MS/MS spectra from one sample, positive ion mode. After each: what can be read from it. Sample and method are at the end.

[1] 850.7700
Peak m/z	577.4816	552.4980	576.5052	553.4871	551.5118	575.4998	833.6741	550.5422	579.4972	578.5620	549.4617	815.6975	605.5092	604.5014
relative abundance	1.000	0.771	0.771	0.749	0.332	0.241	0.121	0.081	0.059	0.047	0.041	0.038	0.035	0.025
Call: Tentative composition C53H102NO6+. The selected precursor is its M+2 isotope peak. Observed at 1666 s.

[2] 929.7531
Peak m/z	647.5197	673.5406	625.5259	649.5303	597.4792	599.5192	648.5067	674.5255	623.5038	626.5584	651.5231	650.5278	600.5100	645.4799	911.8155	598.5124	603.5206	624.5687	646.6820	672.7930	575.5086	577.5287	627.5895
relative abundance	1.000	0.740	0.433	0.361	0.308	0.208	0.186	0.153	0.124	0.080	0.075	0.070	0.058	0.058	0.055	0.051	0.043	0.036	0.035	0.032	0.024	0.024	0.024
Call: Likely formula C59H102O6 ([M+Na]+, ion C59H102NaO6+). Class: Glycerolipids. This scan alone may not settle the call. Observed at 1651 s.
Annotated peaks: 599.5192 C43H67O+; 623.5038 C41H67O4+; 647.5197 C38H72NaO6+; 648.5067 C41H69NaO4+•; 673.5406 C42H73O6+; 674.5255 C43H71NaO4+•

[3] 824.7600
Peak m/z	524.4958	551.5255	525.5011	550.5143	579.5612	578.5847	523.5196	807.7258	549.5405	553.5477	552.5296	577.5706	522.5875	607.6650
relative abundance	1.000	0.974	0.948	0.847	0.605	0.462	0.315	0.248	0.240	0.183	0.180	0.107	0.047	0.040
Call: Tentative composition C51H100NO6+. The selected precursor is its M+2 isotope peak. Observed at 1659 s.

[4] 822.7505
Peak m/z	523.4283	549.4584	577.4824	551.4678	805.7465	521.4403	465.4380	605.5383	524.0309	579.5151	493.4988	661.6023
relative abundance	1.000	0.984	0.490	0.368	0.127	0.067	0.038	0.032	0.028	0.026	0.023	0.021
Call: Tentative composition C51H100NO6+. This scan alone may not settle the call. Observed at 1666 s.

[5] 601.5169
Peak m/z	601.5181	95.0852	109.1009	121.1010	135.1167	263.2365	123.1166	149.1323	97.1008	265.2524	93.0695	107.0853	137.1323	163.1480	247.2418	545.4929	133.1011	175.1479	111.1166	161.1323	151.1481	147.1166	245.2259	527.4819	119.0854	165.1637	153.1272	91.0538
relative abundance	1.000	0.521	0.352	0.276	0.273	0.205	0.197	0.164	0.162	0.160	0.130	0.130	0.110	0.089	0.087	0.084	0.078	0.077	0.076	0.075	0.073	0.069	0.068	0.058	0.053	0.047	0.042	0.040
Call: Tentative composition C39H69O4+. Observed at 1662 s.
Annotated peaks: 91.0538 C7H7+; 93.0695 C7H9+; 95.0852 C7H11+; 97.1008 C7H13+; 107.0853 C8H11+; 109.1009 C8H13+; 111.1166 C8H15+; 119.0854 C9H11+; 121.1010 C9H13+; 123.1166 C9H15+; 133.1011 C10H13+; 135.1167 C10H15+; 137.1323 C10H17+; 147.1166 C11H15+; 149.1323 C11H17+; 151.1481 C11H19+; 153.1272 C10H17O+; 161.1323 C12H17+; 163.1480 C12H19+; 165.1637 C12H21+; 175.1479 C13H19+; 245.2259 C18H29+; 247.2418 C18H31+; 263.2365 C18H31O+; 265.2524 C18H33O+; 527.4819 C36H63O2+ (C3H6O2 lost); 545.4929 C36H65O3+ (C3H4O lost); 601.5181 precursor

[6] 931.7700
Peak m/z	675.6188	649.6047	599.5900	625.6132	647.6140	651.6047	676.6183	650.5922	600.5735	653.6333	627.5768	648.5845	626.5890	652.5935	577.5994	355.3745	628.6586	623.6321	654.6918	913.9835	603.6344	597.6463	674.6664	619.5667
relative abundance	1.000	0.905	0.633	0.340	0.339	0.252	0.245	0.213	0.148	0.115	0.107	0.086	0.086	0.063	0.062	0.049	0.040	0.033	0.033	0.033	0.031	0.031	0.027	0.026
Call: Composition C59H104NaO6+; not identified further. This scan alone may not settle the call. Observed at 1676 s.

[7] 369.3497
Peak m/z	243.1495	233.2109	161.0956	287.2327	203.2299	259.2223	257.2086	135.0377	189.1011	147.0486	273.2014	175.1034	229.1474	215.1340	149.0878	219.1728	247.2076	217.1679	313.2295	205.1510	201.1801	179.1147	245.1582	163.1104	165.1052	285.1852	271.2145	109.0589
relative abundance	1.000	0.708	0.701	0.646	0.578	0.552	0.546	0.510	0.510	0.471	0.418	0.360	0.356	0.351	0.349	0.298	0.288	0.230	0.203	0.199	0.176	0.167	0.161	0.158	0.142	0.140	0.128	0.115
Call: Composition C27H45+; not identified further. This scan alone may not settle the call. Some main peaks are unassigned, so the spectrum may be mixed. Observed at 1671 s.

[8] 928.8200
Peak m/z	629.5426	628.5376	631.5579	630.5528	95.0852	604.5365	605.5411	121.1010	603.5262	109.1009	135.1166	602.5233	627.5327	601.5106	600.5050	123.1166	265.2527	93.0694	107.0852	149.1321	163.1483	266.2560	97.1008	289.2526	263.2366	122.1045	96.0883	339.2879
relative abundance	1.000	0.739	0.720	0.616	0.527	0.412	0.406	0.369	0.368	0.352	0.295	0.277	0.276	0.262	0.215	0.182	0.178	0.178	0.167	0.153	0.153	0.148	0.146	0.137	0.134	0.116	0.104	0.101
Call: Composition C59H108NO6+; not identified further. The selected precursor is its M+2 isotope peak. Observed at 1668 s.

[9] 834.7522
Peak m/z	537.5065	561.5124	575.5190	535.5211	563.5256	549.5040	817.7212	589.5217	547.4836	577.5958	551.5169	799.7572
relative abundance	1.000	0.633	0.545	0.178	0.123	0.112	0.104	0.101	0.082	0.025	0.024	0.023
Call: Tentative composition C52H100NO6+. Observed at 1647 s.

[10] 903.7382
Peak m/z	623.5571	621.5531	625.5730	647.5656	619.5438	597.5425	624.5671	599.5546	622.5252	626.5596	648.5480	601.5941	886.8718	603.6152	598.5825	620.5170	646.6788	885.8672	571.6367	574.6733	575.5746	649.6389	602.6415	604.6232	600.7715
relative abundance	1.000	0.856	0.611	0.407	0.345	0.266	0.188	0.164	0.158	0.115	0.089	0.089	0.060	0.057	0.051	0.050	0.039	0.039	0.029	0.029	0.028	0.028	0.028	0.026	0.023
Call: Tentative composition C57H100NaO6+. Observed at 1646 s.
Annotated peaks: 597.5425 C37H73O5+; 601.5941 C41H77O2+; 625.5730 C39H77O5+

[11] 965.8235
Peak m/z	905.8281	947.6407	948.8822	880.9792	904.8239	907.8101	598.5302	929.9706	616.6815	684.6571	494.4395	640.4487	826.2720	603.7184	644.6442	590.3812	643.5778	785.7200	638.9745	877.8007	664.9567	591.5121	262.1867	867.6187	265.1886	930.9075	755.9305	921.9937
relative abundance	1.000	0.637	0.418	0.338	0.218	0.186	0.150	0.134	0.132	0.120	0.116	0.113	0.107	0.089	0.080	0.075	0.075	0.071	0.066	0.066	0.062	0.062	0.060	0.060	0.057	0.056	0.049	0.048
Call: Tentative composition C61H109N2O6+. Another ion of the same compound would help confirm this. Observed at 1649 s.

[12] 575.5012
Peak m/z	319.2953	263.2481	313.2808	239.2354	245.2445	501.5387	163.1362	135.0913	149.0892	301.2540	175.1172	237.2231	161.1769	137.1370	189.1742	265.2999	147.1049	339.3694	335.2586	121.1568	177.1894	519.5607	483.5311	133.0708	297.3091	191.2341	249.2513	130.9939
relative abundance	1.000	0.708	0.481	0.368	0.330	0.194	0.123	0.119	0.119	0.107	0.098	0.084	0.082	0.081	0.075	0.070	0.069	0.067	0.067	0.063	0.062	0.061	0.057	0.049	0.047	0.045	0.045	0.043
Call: Tentative composition C37H67O4+. This scan alone may not settle the call. Some main peaks are unassigned, so the spectrum may be mixed. Observed at 1662 s.

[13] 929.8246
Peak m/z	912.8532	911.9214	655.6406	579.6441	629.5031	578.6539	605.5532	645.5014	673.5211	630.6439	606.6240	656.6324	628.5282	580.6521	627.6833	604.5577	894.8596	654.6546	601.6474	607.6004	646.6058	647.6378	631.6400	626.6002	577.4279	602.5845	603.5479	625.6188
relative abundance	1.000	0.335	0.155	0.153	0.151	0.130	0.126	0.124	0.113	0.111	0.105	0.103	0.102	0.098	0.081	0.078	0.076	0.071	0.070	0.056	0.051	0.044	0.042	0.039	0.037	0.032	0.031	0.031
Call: Tentative composition C58H109N2O6+. Another ion of the same compound would help confirm this. Observed at 1678 s.

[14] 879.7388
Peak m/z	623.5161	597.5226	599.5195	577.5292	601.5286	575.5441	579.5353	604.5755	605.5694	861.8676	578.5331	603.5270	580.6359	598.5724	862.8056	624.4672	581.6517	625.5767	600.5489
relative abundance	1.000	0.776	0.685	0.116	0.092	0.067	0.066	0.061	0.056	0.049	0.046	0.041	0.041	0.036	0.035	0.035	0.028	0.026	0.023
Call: Composition C55H100NaO6+; not identified further. This scan alone may not settle the call. Observed at 1666 s.

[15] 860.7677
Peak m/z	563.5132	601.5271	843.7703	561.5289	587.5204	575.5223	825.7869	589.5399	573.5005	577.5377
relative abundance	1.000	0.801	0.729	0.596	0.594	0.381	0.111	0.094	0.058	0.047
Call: Tentative composition C54H102NO6+. This scan alone may not settle the call. Observed at 1646 s.

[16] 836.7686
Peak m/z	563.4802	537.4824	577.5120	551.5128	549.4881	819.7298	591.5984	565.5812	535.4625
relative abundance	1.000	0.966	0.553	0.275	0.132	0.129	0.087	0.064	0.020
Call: Composition C52H102NO6+; not identified further. Observed at 1674 s.

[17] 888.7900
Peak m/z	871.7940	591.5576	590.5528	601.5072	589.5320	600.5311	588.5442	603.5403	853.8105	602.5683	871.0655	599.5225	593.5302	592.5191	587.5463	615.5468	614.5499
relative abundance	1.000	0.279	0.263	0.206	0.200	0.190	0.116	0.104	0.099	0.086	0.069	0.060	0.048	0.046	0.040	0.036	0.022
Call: Tentative composition C56H104NO6+. The selected precursor is its M+2 isotope peak. Observed at 1653 s.

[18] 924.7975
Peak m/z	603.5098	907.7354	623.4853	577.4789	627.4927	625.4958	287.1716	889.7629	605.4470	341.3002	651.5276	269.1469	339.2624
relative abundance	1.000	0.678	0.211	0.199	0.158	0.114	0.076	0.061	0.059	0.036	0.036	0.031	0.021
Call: Composition C59H106NO6+; not identified further. This scan alone may not settle the call. Some main peaks are unassigned, so the spectrum may be mixed. Observed at 1660 s.

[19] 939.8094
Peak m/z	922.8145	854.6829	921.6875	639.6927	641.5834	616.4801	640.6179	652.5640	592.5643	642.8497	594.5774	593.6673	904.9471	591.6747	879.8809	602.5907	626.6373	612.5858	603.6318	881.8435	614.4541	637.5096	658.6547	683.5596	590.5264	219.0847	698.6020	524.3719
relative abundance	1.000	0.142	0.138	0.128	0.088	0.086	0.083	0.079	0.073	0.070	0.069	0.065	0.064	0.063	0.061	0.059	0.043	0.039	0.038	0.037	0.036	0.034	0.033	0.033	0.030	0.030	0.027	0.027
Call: Tentative composition C59H107N2O6+. Another ion of the same compound would help confirm this. Observed at 1655 s.

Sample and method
Species: Homo sapiens
Instrument: LTQ Velos ETD
This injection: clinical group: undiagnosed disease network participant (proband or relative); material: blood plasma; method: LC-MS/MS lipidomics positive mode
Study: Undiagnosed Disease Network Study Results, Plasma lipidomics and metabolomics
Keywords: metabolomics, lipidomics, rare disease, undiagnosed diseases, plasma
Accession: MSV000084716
